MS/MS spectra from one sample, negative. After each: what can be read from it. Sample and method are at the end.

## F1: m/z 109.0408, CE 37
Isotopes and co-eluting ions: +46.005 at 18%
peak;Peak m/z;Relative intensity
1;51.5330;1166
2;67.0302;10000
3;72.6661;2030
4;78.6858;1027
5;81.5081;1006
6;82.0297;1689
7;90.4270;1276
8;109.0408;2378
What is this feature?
Ion C5H5N2O-, likely [M-H]- of C5H6N2O; structure open. Confidence 0.98. RT = 638 s.
Peaks: 67.0302 = C3H3N2- (C2H2O lost); 82.0297 = C4H4NO- (HCN lost); 109.0408 = precursor
Ranked candidates for C5H6N2O [M-H]-: N-[(Z)-2-cyanoethenyl]acetamide, CC(=O)NC=CC#N, p=31%; N-(1-cyanoethenyl)acetamide, C=C(C#N)NC(C)=O, p=12%; 1-Acetylimidazole, CC(=O)n1ccnc1, p=4%; none of these, p=53%

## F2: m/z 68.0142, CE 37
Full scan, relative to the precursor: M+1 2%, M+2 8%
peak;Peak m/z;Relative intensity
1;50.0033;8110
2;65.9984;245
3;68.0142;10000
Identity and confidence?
Ion formula C3H2NO-; adduct and structure open. May be an in-source fragment. Confidence 0.98. RT = 642 s.
Peaks: 50.0033 = C3N- (H2O lost); 68.0142 = precursor

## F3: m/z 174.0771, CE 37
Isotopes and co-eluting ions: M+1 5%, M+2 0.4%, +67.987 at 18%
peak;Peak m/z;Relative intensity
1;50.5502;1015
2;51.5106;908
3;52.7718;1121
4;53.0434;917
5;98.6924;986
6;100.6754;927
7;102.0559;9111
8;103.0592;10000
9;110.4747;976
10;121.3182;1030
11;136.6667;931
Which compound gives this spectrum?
Ion C7H12NO4-, likely [M-H]- of C7H13NO4; structure open. Some main peaks are unassigned, so the spectrum may be mixed. RT = 645 s

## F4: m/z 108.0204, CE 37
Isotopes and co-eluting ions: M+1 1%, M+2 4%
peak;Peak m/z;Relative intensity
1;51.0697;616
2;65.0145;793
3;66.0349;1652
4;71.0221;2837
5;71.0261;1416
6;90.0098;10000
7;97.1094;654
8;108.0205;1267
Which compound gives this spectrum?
Precursor loses H2O to 90.0098. No formula scored well. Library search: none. RT = 657 s

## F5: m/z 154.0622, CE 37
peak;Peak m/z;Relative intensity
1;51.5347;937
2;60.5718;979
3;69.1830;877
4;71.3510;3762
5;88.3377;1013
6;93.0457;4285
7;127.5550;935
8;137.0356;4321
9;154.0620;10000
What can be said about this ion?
[M-H]- of C6H9N3O2; probably histidine, NC(Cc1c[nH]cn1)C(=O)O or a near isomer. Confidence 0.81. RT = 700 s.
Peaks: 93.0457 = C5H5N2- (CH3NO2 lost); 137.0356 = C6H5N2O2- (NH3 lost); 154.0620 = precursor
Ranked candidates for C6H9N3O2 [M-H]-: histidine, NC(Cc1c[nH]cn1)C(=O)O, p=38%; NC(Cc1cn2n1C2)C(=O)O, p=10%; none of these, p=52%

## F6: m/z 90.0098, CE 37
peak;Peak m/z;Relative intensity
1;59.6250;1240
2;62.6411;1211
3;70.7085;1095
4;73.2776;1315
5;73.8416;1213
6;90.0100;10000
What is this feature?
Ion formula C4N3-; adduct and structure open. This ion alone may not settle the call. RT = 703 s

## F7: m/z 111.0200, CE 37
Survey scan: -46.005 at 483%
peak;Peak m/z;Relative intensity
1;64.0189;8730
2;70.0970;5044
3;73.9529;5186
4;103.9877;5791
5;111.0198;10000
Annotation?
Ion formula C4H3N2O2-; adduct and structure open. RT = 716 s

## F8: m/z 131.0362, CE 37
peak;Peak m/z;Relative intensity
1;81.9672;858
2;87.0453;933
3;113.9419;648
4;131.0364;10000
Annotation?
Ion formula probably C6H3N4-. The spectrum may be mixed. RT = 732 s

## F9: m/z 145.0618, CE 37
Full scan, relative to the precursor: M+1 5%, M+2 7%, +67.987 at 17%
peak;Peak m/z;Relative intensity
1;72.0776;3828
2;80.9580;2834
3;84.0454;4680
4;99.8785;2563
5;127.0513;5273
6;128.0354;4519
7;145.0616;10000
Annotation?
Ion formula probably C5H9N2O3-. This spectrum alone may not be enough to confirm it. Confidence 0.84. RT = 738 s.
Peaks: 84.0454 = C4H6NO- (CH3NO2 lost); 127.0513 = C5H7N2O2- (H2O lost); 128.0354 = C5H6NO3- (NH3 lost); 145.0616 = precursor

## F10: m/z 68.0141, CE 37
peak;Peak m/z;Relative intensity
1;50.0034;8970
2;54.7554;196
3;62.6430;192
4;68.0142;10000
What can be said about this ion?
Ion formula probably C3H2NO-. This ion alone may not settle the call. Confidence 0.71. RT = 744 s.
Peaks: 50.0034 = C3N- (H2O lost); 68.0142 = precursor

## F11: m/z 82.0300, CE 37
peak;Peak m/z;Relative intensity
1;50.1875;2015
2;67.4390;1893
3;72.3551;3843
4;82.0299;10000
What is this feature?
Ion formula probably C4H4NO-. This ion alone may not settle the call. The spectrum may be mixed. RT = 757 s

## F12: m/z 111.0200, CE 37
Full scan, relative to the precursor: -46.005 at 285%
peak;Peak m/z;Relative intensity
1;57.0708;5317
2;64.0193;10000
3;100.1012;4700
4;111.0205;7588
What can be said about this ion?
Ion formula C4H3N2O2-; adduct and structure open. RT = 773 s

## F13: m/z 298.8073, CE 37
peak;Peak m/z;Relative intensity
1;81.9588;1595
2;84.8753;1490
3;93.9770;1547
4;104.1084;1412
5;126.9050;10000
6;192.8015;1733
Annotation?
Reads as inorganic or metal-containing ion. Confidence 0.65. RT = 796 s

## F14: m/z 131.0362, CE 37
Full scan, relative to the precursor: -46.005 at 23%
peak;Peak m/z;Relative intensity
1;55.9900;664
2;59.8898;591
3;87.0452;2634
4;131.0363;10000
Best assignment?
Ion formula probably C6H3N4-. RT = 805 s

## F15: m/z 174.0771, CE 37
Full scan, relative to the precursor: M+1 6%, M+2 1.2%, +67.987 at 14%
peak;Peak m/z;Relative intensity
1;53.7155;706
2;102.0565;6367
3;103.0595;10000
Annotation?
Ion C7H12NO4-, likely [M-H]- of C7H13NO4; structure open. Some main peaks are unassigned, so the spectrum may be mixed. RT = 826 s

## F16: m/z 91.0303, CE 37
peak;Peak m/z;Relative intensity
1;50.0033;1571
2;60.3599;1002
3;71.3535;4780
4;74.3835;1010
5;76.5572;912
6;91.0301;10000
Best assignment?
Ion formula C5H3N2-; adduct and structure open. This ion alone may not settle the call. The spectrum may be mixed. RT = 837 s

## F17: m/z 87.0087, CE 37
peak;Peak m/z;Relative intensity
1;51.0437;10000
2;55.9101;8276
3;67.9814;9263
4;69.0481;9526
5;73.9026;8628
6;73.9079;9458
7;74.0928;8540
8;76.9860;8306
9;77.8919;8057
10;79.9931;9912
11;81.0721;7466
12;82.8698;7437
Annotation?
Ion formula probably C3H3O3-. Some main peaks are unassigned, so the spectrum may be mixed. RT = 839 s

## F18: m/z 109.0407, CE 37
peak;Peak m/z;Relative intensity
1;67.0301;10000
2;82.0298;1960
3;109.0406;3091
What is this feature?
Ion C5H5N2O-, likely [M-H]- of C5H6N2O; structure open. Confidence 0.98. RT = 841 s.
Peaks: 67.0301 = C3H3N2- (C2H2O lost); 82.0298 = C4H4NO- (HCN lost); 109.0406 = precursor
Ranked candidates for C5H6N2O [M-H]-: N-[(Z)-2-cyanoethenyl]acetamide, CC(=O)NC=CC#N, p=31%; N-(1-cyanoethenyl)acetamide, C=C(C#N)NC(C)=O, p=12%; 1-Acetylimidazole, CC(=O)n1ccnc1, p=4%; none of these, p=53%

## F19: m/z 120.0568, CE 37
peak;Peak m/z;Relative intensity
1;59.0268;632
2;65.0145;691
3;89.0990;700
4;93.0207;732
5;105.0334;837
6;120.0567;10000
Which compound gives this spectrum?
Ion formula C6H6N3-; adduct and structure open. RT = 846 s

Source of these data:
Organism or sample type: Mus musculus
Mass spectrometer: Thermo Q Exactive Plus Orbitrap
Preparation in this study: Hepatocytes extracted on dry ice with 80:20 methanol:water, dried, reconstituted in acetonitrile:methanol:water; mixed mode HILICpak VT50 2D column, Q Exactive Plus, negative ESI, full MS 65-975 m/z.
This injection: treatment: 5 mM glutamine resupply after glutamine-free medium; genotype: GLS2 knockout; material: primary hepatocytes; time: 60 min after glutamine; chromatography: Other; HILICpak VT50 2D column (150 mm x 2.0 mm, 5 µm particle size, Shodex, Japan)
Title: GLS2KO vs WT mouse hepatocytes
